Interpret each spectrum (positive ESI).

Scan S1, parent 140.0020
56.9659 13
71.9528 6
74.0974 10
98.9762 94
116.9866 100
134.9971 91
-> Likely inorganic or metal-containing ion. Eluted at 1558 s.

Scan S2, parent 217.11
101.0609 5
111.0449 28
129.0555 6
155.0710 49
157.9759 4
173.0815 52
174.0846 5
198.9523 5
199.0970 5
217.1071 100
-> Formula: undetermined. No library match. Eluted at 1560 s.

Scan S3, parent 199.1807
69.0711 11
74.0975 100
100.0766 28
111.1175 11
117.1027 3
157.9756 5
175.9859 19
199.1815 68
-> Small ions: 111.1175 C8H15+, 100.0766 C5H10NO+, 74.0975 C4H12N+. Formula: undetermined. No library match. Eluted at 1561 s.

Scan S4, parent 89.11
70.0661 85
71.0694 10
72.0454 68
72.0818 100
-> Small ions: 72.0818 C4H10N+. Formula: undetermined. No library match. Eluted at 1563 s.

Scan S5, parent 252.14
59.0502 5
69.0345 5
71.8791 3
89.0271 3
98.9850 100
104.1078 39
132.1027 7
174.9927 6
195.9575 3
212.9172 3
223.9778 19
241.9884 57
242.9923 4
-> Small ions: 132.1027 C6H14NO2+, 104.1078 C5H14NO+, 69.0345 C4H5O+. Commonly read as 104.1078 (choline), though other structures fit. Formula: undetermined. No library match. Eluted at 1566 s.

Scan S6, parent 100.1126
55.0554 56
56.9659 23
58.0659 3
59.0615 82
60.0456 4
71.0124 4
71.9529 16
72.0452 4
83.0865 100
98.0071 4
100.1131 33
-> Small ions: 83.0865 C6H11+. Formula: undetermined. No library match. Eluted at 1567 s.

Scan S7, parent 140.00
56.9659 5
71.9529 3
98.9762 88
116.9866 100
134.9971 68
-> Likely inorganic or metal-containing ion. Eluted at 1568 s.

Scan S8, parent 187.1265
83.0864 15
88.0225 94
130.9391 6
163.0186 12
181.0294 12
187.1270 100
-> Small ions: 83.0864 C6H11+. Formula: undetermined. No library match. Eluted at 1570 s.

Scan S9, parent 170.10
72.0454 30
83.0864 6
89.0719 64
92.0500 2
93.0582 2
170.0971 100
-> Small ions: 83.0864 C6H11+. Formula: undetermined. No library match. Eluted at 1570 s.

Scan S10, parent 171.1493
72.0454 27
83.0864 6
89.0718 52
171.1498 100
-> Small ions: 89.0718 C3H9N2O+, 83.0864 C6H11+, 72.0454 C3H6NO+. Formula: undetermined. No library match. Eluted at 1573 s.

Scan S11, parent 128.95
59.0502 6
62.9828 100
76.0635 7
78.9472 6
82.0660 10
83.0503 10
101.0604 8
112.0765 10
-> Formula: undetermined. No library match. Eluted at 1575 s.

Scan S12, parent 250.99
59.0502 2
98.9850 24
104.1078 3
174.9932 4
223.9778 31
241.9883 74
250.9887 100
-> Likely inorganic or metal-containing ion. Eluted at 1577 s.

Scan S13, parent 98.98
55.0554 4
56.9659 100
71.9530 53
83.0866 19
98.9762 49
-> Likely inorganic or metal-containing ion. Eluted at 1578 s.

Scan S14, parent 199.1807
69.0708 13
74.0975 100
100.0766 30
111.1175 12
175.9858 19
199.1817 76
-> Small ions: 111.1175 C8H15+, 100.0766 C5H10NO+, 74.0975 C4H12N+, 69.0708 C5H9+. Formula: undetermined. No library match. Eluted at 1582 s.

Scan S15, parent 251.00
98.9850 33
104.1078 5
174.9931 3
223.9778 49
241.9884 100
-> Likely inorganic or metal-containing ion. Eluted at 1589 s.

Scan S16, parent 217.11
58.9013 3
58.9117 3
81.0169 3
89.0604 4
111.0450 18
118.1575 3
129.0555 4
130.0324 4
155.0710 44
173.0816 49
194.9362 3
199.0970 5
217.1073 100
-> Formula: undetermined. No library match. Eluted at 1593 s.

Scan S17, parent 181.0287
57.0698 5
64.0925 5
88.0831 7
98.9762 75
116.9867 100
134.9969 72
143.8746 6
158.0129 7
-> Likely calcium adduct ion: CaC6H9N2O2+. Eluted at 1593 s.

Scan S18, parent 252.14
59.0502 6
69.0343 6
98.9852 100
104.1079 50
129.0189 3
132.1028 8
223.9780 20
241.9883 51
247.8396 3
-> Small ions: 132.1028 C6H14NO2+, 104.1079 C5H14NO+, 69.0343 C4H5O+. Commonly read as 104.1079 (choline), though other structures fit. Formula: undetermined. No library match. Eluted at 1600 s.

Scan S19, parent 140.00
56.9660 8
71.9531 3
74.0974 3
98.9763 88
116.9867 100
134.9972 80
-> Likely inorganic or metal-containing ion. Eluted at 1601 s.

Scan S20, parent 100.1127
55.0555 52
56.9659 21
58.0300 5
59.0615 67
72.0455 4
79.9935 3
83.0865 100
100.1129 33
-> Small ions: 83.0865 C6H11+. Formula: undetermined. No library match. Eluted at 1601 s.

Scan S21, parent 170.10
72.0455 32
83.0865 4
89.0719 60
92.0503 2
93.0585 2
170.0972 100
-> Small ions: 83.0865 C6H11+. Formula: undetermined. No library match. Eluted at 1603 s.

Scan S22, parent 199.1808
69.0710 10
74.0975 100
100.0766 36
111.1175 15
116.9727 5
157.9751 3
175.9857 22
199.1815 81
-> Small ions: 111.1175 C8H15+, 100.0766 C5H10NO+. Formula: undetermined. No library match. Eluted at 1603 s.

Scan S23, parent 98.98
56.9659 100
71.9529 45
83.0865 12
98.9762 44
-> Likely inorganic or metal-containing ion. Eluted at 1605 s.

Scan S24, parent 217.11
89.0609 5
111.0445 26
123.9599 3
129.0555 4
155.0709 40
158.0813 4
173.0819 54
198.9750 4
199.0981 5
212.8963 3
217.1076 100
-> Formula: undetermined. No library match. Eluted at 1615 s.

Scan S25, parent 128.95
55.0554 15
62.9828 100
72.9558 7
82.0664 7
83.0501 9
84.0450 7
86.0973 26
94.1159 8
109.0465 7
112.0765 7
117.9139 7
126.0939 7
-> Formula: undetermined. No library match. Eluted at 1618 s.

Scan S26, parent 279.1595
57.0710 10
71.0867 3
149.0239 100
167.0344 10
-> Formula: undetermined. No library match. Eluted at 1621 s.

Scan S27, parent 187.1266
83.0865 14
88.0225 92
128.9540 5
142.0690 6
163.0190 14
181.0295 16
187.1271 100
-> Small ions: 83.0865 C6H11+. Formula: undetermined. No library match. Eluted at 1622 s.

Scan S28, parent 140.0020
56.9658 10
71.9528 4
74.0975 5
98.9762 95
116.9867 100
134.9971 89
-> Likely inorganic or metal-containing ion. Eluted at 1623 s.

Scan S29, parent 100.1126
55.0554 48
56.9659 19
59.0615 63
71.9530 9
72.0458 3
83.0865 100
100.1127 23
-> Small ions: 83.0865 C6H11+. Formula: undetermined. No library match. Eluted at 1623 s.

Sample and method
Species: Geodermatophilaceae_bacterium
MS platform: Q Exactive
Study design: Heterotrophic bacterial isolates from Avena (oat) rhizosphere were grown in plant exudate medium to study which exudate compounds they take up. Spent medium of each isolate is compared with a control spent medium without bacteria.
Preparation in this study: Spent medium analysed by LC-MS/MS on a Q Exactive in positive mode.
Sample metadata: material: spent medium; treatment: bacterial isolate incubation in plant exudates; method: Q Exactive, positive mode, LC-MS/MS; strain: URHB0062
Data set: Avena isolates exudates uptake
Tags: Avena, isolates, exudates, uptake
Accession: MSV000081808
